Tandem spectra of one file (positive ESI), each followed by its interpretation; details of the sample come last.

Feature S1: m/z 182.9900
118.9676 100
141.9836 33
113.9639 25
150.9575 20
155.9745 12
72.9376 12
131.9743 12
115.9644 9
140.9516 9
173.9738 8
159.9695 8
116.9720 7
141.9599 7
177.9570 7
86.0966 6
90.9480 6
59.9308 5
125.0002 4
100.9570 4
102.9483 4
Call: Reads as inorganic or metal-containing ion. RT = 382 s

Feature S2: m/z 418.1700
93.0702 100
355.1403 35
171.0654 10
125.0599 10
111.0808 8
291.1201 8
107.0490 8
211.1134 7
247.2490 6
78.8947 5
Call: By mass alone: 125.0599 C7H9O2+, 111.0808 C7H11O+, 107.0490 C7H7O+, 93.0702 C7H9+. Candidate ion formulas, none certain: C18H28NO10+, score 0.16. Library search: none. RT = 284 s

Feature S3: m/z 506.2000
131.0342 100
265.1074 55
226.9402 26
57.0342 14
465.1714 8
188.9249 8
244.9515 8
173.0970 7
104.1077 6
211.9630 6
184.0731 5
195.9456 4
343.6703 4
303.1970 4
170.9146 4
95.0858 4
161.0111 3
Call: By mass alone: 131.0342 C5H7O4+, 104.1077 C5H14NO+, 57.0342 C3H5O+. No formula scored well. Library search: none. RT = 370 s

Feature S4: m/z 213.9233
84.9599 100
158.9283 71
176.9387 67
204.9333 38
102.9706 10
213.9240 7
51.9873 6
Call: Reads as inorganic or metal-containing ion. RT = 130 s

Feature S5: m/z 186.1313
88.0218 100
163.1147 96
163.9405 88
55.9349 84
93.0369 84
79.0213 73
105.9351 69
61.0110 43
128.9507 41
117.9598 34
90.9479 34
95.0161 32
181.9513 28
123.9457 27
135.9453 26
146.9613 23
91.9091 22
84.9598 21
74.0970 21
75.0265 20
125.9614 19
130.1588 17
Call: Tentative composition C10H20NS+. RT = 230 s

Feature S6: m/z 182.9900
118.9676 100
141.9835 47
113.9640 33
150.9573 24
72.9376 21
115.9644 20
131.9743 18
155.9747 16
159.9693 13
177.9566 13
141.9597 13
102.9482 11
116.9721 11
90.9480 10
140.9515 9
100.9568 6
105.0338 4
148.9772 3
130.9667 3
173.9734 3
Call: Reads as inorganic or metal-containing ion. RT = 321 s

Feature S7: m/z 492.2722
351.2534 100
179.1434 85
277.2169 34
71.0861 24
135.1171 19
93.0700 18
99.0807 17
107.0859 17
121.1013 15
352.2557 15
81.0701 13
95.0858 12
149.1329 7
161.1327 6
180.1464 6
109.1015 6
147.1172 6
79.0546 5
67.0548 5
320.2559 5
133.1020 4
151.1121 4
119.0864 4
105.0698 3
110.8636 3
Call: Tentative composition C23H43NO8P+. RT = 297 s.
Peak assignments: m/z 67.0548 C5H7+ | m/z 71.0861 C5H11+ | m/z 79.0546 C6H7+ | m/z 81.0701 C6H9+ | m/z 93.0700 C7H9+ | m/z 95.0858 C7H11+ | m/z 99.0807 C6H11O+ | m/z 107.0859 C8H11+ | m/z 109.1015 C8H13+ | m/z 121.1013 C9H13+ | m/z 133.1020 C10H13+ | m/z 135.1171 C10H15+ | m/z 147.1172 C11H15+ | m/z 149.1329 C11H17+ | m/z 161.1327 C12H17+ | m/z 179.1434 C12H19O+ | m/z 277.2169 C18H29O2+ | m/z 351.2534 C21H35O4+ loss of C2H8NO4P

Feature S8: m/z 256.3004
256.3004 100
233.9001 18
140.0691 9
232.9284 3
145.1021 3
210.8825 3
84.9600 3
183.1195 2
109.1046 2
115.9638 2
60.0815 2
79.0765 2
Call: Tentative composition C17H38N+. RT = 376 s

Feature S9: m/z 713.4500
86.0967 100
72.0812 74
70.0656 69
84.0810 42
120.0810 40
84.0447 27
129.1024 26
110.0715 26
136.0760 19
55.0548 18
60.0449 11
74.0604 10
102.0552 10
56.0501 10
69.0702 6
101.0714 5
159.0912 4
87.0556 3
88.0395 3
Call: By mass alone: 136.0760 C8H10NO+, 129.1024 C6H13N2O+, 120.0810 C8H10N+, 110.0715 C5H8N3+, 102.0552 C4H8NO2+, 86.0967 C5H12N+, 84.0810 C5H10N+, 84.0447 C4H6NO+, 74.0604 C3H8NO+, 72.0812 C4H10N+, 70.0656 C4H8N+, 69.0702 C5H9+, 60.0449 C2H6NO+, 56.0501 C3H6N+, 55.0548 C4H7+. Possible markers: 136.0760 (tyrosine immonium), 120.0810 (phenylalanine immonium), 110.0715 (histidine immonium). Candidate ion formulas, none certain: C39H61N4O8+, score 0.11. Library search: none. RT = 278 s

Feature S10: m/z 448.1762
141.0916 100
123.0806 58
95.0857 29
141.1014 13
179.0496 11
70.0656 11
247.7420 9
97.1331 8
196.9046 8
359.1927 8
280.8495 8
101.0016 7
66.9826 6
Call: Tentative composition C18H30N3O8S+. RT = 126 s.
Peak assignments: m/z 70.0656 C4H8N+ | m/z 95.0857 C7H11+ | m/z 123.0806 C8H11O+ | m/z 141.0916 C8H13O2+

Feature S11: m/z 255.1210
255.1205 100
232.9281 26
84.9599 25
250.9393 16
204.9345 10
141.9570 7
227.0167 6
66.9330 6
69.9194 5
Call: Reads as inorganic or metal-containing ion. A better scan would help confirm this. RT = 153 s

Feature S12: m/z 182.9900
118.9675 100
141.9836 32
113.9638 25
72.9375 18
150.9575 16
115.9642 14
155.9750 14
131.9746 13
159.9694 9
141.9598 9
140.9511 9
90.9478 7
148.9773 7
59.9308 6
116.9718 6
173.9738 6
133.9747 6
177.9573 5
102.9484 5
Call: Reads as inorganic or metal-containing ion. RT = 290 s

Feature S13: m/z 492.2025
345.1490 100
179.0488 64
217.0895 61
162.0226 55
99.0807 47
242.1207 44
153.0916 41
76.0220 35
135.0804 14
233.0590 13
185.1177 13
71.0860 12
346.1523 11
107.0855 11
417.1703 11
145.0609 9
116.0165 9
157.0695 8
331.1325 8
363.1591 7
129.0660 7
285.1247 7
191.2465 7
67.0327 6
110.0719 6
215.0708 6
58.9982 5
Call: Likely formula C20H33N3O9S ([M+H]+, ion C20H34N3O9S+). RT = 211 s.
Peak assignments: m/z 71.0860 C5H11+ | m/z 76.0220 C2H6NS+ | m/z 99.0807 C6H11O+ | m/z 107.0855 C8H11+ | m/z 110.0719 C5H8N3+ | m/z 116.0165 C4H6NOS+ | m/z 129.0660 C5H9N2O2+ | m/z 135.0804 C9H11O+ | m/z 145.0609 C5H9N2O3+ | m/z 153.0916 C9H13O2+ | m/z 157.0695 C8H13OS+ | m/z 162.0226 C5H8NO3S+ | m/z 185.1177 C10H17O3+ | m/z 217.0895 C10H17O3S+ | m/z 233.0590 C8H13N2O4S+ | m/z 242.1207 C12H20NO2S+ | m/z 331.1325 C14H23N2O5S+ loss of C6H11NO4 | m/z 345.1490 C15H25N2O5S+ loss of C5H9NO4 | m/z 363.1591 C15H27N2O6S+ loss of C5H7NO3 | m/z 417.1703 C18H29N2O7S+ loss of C2H5NO2
Possible structures for C20H33N3O9S [M+H]+ (probability): 0.15 CCCCCC(=O)CC(SCC(NC(=O)CCC(N)C(=O)O)C(=O)NCC(=O)O)C(=O)OC (in silico) | 0.85 none of these

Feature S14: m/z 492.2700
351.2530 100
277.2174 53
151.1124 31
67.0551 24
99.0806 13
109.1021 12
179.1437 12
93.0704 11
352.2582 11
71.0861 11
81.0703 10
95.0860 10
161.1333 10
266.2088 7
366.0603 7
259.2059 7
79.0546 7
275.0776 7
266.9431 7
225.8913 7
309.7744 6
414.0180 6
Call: By mass alone: 161.1333 C12H17+, 151.1124 C10H15O+, 99.0806 C6H11O+, 95.0860 C7H11+, 93.0704 C7H9+, 81.0703 C6H9+, 79.0546 C6H7+, 71.0861 C5H11+. No formula scored well. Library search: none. RT = 262 s

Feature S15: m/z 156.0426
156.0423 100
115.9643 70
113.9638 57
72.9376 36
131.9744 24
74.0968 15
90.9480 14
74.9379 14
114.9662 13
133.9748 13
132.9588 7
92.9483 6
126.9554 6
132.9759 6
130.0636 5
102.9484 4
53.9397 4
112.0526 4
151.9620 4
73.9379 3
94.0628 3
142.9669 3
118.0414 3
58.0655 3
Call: Reads as inorganic or metal-containing ion. RT = 138 s

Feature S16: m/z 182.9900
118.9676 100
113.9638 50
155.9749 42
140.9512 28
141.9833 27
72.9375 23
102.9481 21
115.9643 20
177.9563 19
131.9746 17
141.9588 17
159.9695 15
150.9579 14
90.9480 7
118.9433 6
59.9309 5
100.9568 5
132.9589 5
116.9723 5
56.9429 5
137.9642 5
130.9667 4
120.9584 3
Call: Reads as inorganic or metal-containing ion. RT = 248 s

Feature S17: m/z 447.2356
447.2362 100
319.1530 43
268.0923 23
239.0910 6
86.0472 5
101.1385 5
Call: Tentative composition C23H36NaO7+. RT = 302 s.
Peak assignments: m/z 239.0910 C12H15O5+ | m/z 319.1530 C16H24NaO5+ loss of C7H12O2 | m/z 447.2362 precursor

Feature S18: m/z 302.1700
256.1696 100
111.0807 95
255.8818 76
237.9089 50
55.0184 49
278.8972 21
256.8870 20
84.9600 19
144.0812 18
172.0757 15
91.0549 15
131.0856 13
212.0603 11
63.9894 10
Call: By mass alone: 144.0812 C10H10N+, 131.0856 C10H11+, 111.0807 C7H11O+, 91.0549 C7H7+, 55.0184 C3H3O+. No formula scored well. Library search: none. RT = 331 s

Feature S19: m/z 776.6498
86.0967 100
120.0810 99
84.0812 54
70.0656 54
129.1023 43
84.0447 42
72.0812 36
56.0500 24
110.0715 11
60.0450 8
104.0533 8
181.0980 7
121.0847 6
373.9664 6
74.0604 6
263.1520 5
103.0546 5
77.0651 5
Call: By mass alone: 129.1023 C6H13N2O+, 120.0810 C8H10N+, 110.0715 C5H8N3+, 103.0546 C8H7+, 86.0967 C5H12N+, 84.0812 C5H10N+, 84.0447 C4H6NO+, 74.0604 C3H8NO+, 72.0812 C4H10N+, 70.0656 C4H8N+, 60.0450 C2H6NO+, 56.0500 C3H6N+. Possible markers: 120.0810 (phenylalanine immonium), 86.0967 (leucine or isoleucine immonium), 84.0812 (lysine or pipecolate immonium). No formula scored well. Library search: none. RT = 245 s

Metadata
Sample origin: Mus musculus
Acquired on: Q Exactive
Extract: methanol-water (1:1)
Material: ovary
Sex: female
Method: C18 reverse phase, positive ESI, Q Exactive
Data set: ABX 3D Mouse Plates 17-21
Tags: Antibiotics, mouse models
Accession: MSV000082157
